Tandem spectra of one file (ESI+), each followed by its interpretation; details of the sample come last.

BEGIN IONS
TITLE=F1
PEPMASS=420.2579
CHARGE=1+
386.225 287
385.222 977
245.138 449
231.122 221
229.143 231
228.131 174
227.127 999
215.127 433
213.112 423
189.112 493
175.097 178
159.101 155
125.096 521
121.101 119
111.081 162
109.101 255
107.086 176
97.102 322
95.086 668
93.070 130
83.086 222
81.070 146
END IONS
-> Best ion formula, uncertain: C20H38NO8+. Retention time: 4.1 min.
Fragment ions: 81.070: C6H9+; 83.086: C6H11+; 93.070: C7H9+; 95.086: C7H11+; 97.102: C7H13+; 107.086: C8H11+; 109.101: C8H13+; 111.081: C7H11O+; 159.101: C8H15O3+; 175.097: C8H15O4+; 189.112: C9H17O4+; 213.112: C11H17O4+; 215.127: C11H19O4+; 227.127: C12H19O4+ (C8H19NO4 lost); 229.143: C12H21O4+ (C8H17NO4 lost); 231.122: C11H19O5+ (C9H19NO3 lost); 245.138: C12H21O5+ (C8H17NO3 lost); 385.222: C20H33O7+ (H2O + NH3 lost)

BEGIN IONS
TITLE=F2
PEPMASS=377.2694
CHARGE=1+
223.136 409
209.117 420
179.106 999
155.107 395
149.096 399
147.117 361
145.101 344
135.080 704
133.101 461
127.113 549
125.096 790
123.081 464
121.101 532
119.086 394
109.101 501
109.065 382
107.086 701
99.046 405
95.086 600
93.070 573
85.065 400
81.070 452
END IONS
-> Best ion formula, uncertain: C23H37O4+. A better scan would help confirm this. Retention time: 4.1 min.
Fragment ions: 81.070: C6H9+; 85.065: C5H9O+; 93.070: C7H9+; 95.086: C7H11+; 107.086: C8H11+; 109.065: C7H9O+; 109.101: C8H13+; 119.086: C9H11+; 145.101: C11H13+; 147.117: C11H15+; 155.107: C9H15O2+; 179.106: C11H15O2+ (C12H22O2 lost); 209.117: C12H17O3+ (C11H20O lost)

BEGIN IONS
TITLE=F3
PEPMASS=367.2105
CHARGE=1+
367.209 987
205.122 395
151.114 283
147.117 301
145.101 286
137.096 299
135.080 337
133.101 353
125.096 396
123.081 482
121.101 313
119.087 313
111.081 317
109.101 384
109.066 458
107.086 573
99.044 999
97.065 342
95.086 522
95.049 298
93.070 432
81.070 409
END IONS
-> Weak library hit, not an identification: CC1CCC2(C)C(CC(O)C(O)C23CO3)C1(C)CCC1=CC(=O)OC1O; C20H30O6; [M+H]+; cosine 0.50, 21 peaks. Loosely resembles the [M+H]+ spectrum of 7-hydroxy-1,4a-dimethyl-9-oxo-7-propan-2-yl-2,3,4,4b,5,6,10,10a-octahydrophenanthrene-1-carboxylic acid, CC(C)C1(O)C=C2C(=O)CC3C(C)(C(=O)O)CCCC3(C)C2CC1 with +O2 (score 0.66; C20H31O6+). Candidate ion formulas, none certain: C20H31O6+ 0.67. Assuming C20H31O6+: fragments: 205.122 C13H17O2+, 147.117 C11H15+, 145.101 C11H13+, 137.096 C9H13O+, 111.081 C7H11O+, 109.101 C8H13+, 107.086 C8H11+, 99.044 C5H7O2+, 97.065 C6H9O+, 95.086 C7H11+, 95.049 C6H7O+, 93.070 C7H9+, 81.070 C6H9+. Retention time: 4.1 min.

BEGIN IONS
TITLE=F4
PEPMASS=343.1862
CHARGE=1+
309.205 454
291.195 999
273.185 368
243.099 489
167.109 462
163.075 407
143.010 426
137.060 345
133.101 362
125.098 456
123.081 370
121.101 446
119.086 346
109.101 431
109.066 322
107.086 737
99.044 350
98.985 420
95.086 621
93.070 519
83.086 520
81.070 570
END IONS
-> Best ion formula, uncertain: C14H32O7P+. This ion alone may not settle the call. Retention time: 4.1 min.
Fragment ions: 81.070: C6H9+; 83.086: C6H11+; 93.070: C7H9+; 95.086: C7H11+; 98.985: H4O4P+; 99.044: C5H7O2+; 107.086: C8H11+; 109.101: C8H13+; 119.086: C9H11+; 137.060: C8H9O2+; 143.010: C2H8O5P+; 163.075: C10H11O2+ (C4H21O5P lost); 243.099: C8H20O6P+ (C6H12O lost)

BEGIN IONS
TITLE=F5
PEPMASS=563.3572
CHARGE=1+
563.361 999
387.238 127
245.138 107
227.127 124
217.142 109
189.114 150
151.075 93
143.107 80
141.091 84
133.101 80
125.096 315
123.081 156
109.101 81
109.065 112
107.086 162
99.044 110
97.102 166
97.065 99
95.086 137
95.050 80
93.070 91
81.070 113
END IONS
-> Candidate ion formulas, none certain: C32H51O8+ 0.82. Assuming C32H51O8+: peaks explained: 387.238 C20H35O7+, 245.138 C12H21O5+, 227.127 C12H19O4+, 151.075 C9H11O2+, 143.107 C8H15O2+, 141.091 C8H13O2+, 109.101 C8H13+, 109.065 C7H9O+, 107.086 C8H11+, 99.044 C5H7O2+, 97.102 C7H13+, 97.065 C6H9O+, 95.086 C7H11+, 95.050 C6H7O+, 93.070 C7H9+, 81.070 C6H9+. Retention time: 4.1 min.

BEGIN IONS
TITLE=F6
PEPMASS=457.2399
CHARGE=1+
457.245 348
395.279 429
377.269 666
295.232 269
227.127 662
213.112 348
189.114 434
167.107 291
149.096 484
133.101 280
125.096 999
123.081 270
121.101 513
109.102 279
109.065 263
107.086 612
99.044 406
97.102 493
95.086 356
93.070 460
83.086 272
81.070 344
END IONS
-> Best ion formula, uncertain: C23H37O9+. This ion alone may not settle the call. Retention time: 4.2 min.
Fragment ions: 81.070: C6H9+; 83.086: C6H11+; 93.070: C7H9+; 95.086: C7H11+; 97.102: C7H13+; 99.044: C5H7O2+; 107.086: C8H11+; 109.065: C7H9O+; 109.102: C8H13+; 167.107: C10H15O2+; 213.112: C11H17O4+; 227.127: C12H19O4+; 457.245: precursor

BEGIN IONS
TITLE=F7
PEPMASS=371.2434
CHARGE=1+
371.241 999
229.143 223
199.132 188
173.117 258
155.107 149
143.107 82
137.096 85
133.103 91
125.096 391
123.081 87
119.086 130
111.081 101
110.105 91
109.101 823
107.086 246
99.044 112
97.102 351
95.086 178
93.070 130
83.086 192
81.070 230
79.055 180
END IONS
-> Best ion formula, uncertain: C20H35O6+. A better scan would help confirm this. Retention time: 4.2 min.
Fragment ions: 79.055: C6H7+; 81.070: C6H9+; 83.086: C6H11+; 93.070: C7H9+; 95.086: C7H11+; 97.102: C7H13+; 99.044: C5H7O2+; 107.086: C8H11+; 109.101: C8H13+; 111.081: C7H11O+; 119.086: C9H11+; 137.096: C9H13O+; 143.107: C8H15O2+; 155.107: C9H15O2+; 173.117: C9H17O3+ (C11H18O3 lost); 199.132: C11H19O3+ (C9H16O3 lost); 229.143: C12H21O4+ (C8H14O2 lost); 371.241: precursor

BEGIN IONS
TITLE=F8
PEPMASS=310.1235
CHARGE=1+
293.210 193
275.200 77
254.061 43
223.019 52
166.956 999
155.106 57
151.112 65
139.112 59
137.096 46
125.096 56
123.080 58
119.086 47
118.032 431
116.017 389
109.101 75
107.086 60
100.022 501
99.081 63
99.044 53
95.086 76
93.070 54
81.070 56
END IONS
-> Fragments with one fitting formula: 109.101 C8H13+, 107.086 C8H11+, 99.081 C6H11O+, 99.044 C5H7O2+, 95.086 C7H11+, 93.070 C7H9+, 81.070 C6H9+. Retention time: 4.2 min.

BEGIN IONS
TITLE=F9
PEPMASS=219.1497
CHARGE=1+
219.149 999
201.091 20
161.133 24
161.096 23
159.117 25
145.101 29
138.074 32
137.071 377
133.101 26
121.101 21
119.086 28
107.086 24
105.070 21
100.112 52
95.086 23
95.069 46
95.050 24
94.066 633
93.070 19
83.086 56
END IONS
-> Ion C13H19N2O+, likely [M+H]+ of C13H18N2O; structure open. Retention time: 4.2 min.
Candidates for C13H18N2O [M+H]+, with the chance of each: 1-cyclohexyl-3-phenylurea, O=C(Nc1ccccc1)NC1CCCCC1: 16%; something else: 84%
Fragment ions: 83.086: C6H11+ (C7H8N2O lost); 94.066: C6H8N+ (C7H11NO lost); 100.112: C6H14N+ (C7H5NO lost); 119.086: C9H11+ (C4H8N2O lost); 137.071: C7H9N2O+ (C6H10 lost); 145.101: C11H13+ (C2H6N2O lost); 219.149: precursor

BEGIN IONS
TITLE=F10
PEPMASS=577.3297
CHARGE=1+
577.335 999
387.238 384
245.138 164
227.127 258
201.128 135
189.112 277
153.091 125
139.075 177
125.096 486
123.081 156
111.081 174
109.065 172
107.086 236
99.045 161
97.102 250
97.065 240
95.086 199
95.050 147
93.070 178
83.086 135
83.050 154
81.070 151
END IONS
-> Candidate ion formulas, none certain: C31H49N2O6S+ 0.22. Fragments with one fitting formula: 111.081 C7H11O+, 109.065 C7H9O+, 107.086 C8H11+, 99.045 C5H7O2+, 97.102 C7H13+, 97.065 C6H9O+, 95.086 C7H11+, 95.050 C6H7O+, 93.070 C7H9+, 83.086 C6H11+, 83.050 C5H7O+, 81.070 C6H9+. Retention time: 4.2 min.

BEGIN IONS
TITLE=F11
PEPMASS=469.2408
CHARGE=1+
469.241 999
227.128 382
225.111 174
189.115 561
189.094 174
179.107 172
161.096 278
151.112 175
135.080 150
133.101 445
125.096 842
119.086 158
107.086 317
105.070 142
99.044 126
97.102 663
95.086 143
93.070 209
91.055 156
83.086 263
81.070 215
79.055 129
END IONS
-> Ion C22H38NaO9+, likely [M+Na]+ of C22H38O9; structure open. A better scan would help confirm this. Retention time: 4.2 min.
Fragment ions: 79.055: C6H7+; 81.070: C6H9+; 83.086: C6H11+; 91.055: C7H7+; 93.070: C7H9+; 95.086: C7H11+; 97.102: C7H13+; 99.044: C5H7O2+; 105.070: C8H9+; 107.086: C8H11+; 119.086: C9H11+; 151.112: C10H15O+; 161.096: C11H13O+; 179.107: C11H15O2+; 227.128: C12H19O4+; 469.241: precursor

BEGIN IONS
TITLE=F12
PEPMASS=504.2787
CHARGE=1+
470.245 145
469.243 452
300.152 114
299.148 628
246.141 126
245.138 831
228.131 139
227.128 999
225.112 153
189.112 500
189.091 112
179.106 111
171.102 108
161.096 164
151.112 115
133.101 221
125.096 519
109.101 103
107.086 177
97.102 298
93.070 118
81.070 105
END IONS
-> Candidate ion formulas, none certain: C24H42NO10+ 0.70. If right, neutral C24H38O10, [M+NH4]+. Assuming C24H42NO10+: assigned ions: 469.243 C24H37O9+, 299.148 C15H23O6+, 245.138 C12H21O5+, 227.128 C12H19O4+, 225.112 C12H17O4+, 189.112 C9H17O4+, 189.091 C12H13O2+, 179.106 C11H15O2+, 171.102 C9H15O3+, 161.096 C11H13O+, 151.112 C10H15O+, 109.101 C8H13+, 107.086 C8H11+, 97.102 C7H13+, 93.070 C7H9+, 81.070 C6H9+. Neutral losses: H2O + NH3 to 469.243. Retention time: 4.2 min.

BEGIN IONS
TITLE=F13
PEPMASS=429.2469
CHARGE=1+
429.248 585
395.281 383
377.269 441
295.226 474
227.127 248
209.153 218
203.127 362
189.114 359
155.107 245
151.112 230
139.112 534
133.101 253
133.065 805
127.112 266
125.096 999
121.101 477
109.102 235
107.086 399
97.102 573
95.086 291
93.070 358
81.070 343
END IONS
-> The ion is C22H37O8+. A better scan would help confirm this. Retention time: 4.2 min.
Fragment ions: 81.070: C6H9+; 93.070: C7H9+; 95.086: C7H11+; 97.102: C7H13+; 107.086: C8H11+; 109.102: C8H13+; 127.112: C8H15O+; 133.065: C9H9O+; 139.112: C9H15O+; 151.112: C10H15O+; 155.107: C9H15O2+; 203.127: C10H19O4+; 209.153: C13H21O2+; 227.127: C12H19O4+; 295.226: C18H31O3+ (C4H6O5 lost); 429.248: precursor

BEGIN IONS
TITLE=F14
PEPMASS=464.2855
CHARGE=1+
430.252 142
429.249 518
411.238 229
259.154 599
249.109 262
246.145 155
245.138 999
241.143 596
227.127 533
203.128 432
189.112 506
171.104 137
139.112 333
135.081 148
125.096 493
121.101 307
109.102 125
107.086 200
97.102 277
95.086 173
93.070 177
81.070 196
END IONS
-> Best ion formula, uncertain: C22H42NO9+. Retention time: 4.2 min.
Fragment ions: 81.070: C6H9+; 93.070: C7H9+; 95.086: C7H11+; 97.102: C7H13+; 107.086: C8H11+; 109.102: C8H13+; 139.112: C9H15O+; 171.104: C12H13N+•; 189.112: C9H17O4+; 203.128: C10H19O4+; 227.127: C12H19O4+; 241.143: C13H21O4+; 245.138: C12H21O5+; 259.154: C13H23O5+; 411.238: C22H35O7+ (2 H2O + NH3 lost); 429.249: C22H37O8+ (H2O + NH3 lost)

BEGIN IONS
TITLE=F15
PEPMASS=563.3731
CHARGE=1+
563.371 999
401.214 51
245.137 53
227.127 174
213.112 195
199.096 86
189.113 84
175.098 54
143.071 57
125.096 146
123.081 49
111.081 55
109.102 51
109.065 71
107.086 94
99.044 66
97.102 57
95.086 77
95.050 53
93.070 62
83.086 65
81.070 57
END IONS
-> Candidate ion formulas, none certain: C36H51O5+ 0.79. Assuming C36H51O5+: assigned ions: 227.127 C12H19O4+, 213.112 C11H17O4+, 199.096 C10H15O4+, 189.113 C9H17O4+, 175.098 C8H15O4+, 143.071 C7H11O3+, 111.081 C7H11O+, 109.102 C8H13+, 109.065 C7H9O+, 107.086 C8H11+, 99.044 C5H7O2+, 97.102 C7H13+, 95.086 C7H11+, 95.050 C6H7O+, 93.070 C7H9+, 83.086 C6H11+, 81.070 C6H9+. Retention time: 4.2 min.

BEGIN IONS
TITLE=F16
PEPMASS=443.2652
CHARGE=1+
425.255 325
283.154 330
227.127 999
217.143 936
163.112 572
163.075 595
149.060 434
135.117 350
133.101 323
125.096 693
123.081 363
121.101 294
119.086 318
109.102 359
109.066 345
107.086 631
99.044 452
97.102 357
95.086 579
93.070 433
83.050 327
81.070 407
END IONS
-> Ion C23H39O8+, likely [M+H]+ of C23H38O8; structure open. Retention time: 4.2 min.
Fragment ions: 81.070: C6H9+; 83.050: C5H7O+; 93.070: C7H9+; 95.086: C7H11+; 97.102: C7H13+; 99.044: C5H7O2+; 107.086: C8H11+; 109.102: C8H13+; 119.086: C9H11+; 135.117: C10H15+; 149.060: C9H9O2+; 163.075: C10H11O2+; 163.112: C11H15O+; 217.143: C11H21O4+; 227.127: C12H19O4+; 283.154: C15H23O5+ (C8H16O3 lost); 425.255: C23H37O7+ (H2O lost)

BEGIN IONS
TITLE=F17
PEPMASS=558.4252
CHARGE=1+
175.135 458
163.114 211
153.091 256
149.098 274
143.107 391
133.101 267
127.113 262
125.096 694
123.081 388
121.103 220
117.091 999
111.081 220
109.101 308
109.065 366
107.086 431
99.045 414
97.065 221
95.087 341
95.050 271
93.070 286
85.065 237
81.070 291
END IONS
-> Candidate ion formulas, none certain: C33H56N3O4+ 0.26. Fragments with one fitting formula: 117.091 C6H13O2+, 111.081 C7H11O+, 109.101 C8H13+, 109.065 C7H9O+, 107.086 C8H11+, 99.045 C5H7O2+, 97.065 C6H9O+, 95.050 C6H7O+, 93.070 C7H9+, 85.065 C5H9O+, 81.070 C6H9+. Retention time: 4.3 min.

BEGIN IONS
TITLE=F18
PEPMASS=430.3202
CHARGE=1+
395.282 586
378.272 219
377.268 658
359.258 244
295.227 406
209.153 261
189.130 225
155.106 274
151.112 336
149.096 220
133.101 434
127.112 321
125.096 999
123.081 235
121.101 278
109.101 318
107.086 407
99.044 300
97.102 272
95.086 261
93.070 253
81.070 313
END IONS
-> Fragments with one fitting formula: 109.101 C8H13+, 107.086 C8H11+, 99.044 C5H7O2+, 97.102 C7H13+, 95.086 C7H11+, 93.070 C7H9+, 81.070 C6H9+. Retention time: 4.3 min.

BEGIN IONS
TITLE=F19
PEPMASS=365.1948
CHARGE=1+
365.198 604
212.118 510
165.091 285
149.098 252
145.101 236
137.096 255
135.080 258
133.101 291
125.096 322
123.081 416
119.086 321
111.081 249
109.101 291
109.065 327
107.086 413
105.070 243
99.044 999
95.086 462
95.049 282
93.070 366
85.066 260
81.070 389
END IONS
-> Ion C20H29O6+, likely [M+H]+ of C20H28O6; structure open. A better scan would help confirm this. Retention time: 4.3 min.
Fragment ions: 81.070: C6H9+; 93.070: C7H9+; 95.049: C6H7O+; 95.086: C7H11+; 99.044: C5H7O2+; 105.070: C8H9+; 107.086: C8H11+; 109.065: C7H9O+; 109.101: C8H13+; 111.081: C7H11O+; 119.086: C9H11+; 137.096: C9H13O+; 145.101: C11H13+; 165.091: C10H13O2+; 365.198: precursor

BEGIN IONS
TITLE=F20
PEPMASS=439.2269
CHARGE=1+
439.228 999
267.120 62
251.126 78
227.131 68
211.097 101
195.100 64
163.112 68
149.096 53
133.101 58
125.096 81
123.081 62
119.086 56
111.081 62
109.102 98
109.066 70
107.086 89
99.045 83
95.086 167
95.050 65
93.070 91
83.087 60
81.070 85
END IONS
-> Fragments with one fitting formula: 119.086 C9H11+, 111.081 C7H11O+, 109.102 C8H13+, 107.086 C8H11+, 99.045 C5H7O2+, 95.086 C7H11+, 95.050 C6H7O+, 93.070 C7H9+, 81.070 C6H9+. Retention time: 4.3 min.

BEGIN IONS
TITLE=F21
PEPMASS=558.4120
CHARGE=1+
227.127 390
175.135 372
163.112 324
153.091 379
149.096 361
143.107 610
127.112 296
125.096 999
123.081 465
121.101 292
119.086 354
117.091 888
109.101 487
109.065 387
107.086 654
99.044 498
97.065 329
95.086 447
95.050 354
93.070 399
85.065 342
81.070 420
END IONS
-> Candidate ion formulas, none certain: C34H56NO5+ 0.28. Fragments with one fitting formula: 127.112 C8H15O+, 119.086 C9H11+, 117.091 C6H13O2+, 109.101 C8H13+, 109.065 C7H9O+, 107.086 C8H11+, 99.044 C5H7O2+, 97.065 C6H9O+, 95.086 C7H11+, 95.050 C6H7O+, 93.070 C7H9+, 85.065 C5H9O+, 81.070 C6H9+. Retention time: 4.3 min.

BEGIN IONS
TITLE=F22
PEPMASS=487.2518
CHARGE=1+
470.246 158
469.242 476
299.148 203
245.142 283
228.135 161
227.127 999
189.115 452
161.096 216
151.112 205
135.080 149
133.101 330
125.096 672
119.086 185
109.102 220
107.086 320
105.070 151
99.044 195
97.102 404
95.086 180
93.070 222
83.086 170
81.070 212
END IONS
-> Best ion formula, uncertain: C24H39O10+. Retention time: 4.3 min.
Fragment ions: 81.070: C6H9+; 83.086: C6H11+; 93.070: C7H9+; 95.086: C7H11+; 97.102: C7H13+; 99.044: C5H7O2+; 105.070: C8H9+; 107.086: C8H11+; 109.102: C8H13+; 119.086: C9H11+; 151.112: C10H15O+; 161.096: C11H13O+; 227.127: C12H19O4+; 299.148: C15H23O6+ (C9H16O4 lost); 469.242: C24H37O9+ (H2O lost)

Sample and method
Listed for the study as a whole: Homo sapiens, environmental samples
Mass spectrometer: Orbitrap (Q-Exactive)
Preparation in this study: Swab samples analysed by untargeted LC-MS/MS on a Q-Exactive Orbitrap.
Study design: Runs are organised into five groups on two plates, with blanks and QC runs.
Material: swab
